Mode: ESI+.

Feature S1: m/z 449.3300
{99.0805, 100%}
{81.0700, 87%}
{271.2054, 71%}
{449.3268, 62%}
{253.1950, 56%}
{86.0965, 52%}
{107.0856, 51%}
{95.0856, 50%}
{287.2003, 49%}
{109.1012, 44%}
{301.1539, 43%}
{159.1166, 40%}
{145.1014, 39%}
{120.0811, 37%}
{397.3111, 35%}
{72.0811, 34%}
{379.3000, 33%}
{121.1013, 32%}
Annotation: Fragments with one fitting formula: 159.1166 C12H15+, 145.1014 C11H13+, 121.1013 C9H13+, 120.0811 C8H10N+, 109.1012 C8H13+, 107.0856 C8H11+, 95.0856 C7H11+, 86.0965 C5H12N+, 81.0700 C6H9+, 72.0811 C4H10N+. No formula scored well. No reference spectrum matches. Retention 3.4 min.

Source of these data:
Sample origin: Mus musculus
Mass spectrometer: Q Exactive
Treatment: air (control)
Time: age 14 weeks
Material: feces
Medium: high-fat diet
Health: healthy
Method: RPLC positive mode Q Exactive
Genotype: Ldlr knockout
Project: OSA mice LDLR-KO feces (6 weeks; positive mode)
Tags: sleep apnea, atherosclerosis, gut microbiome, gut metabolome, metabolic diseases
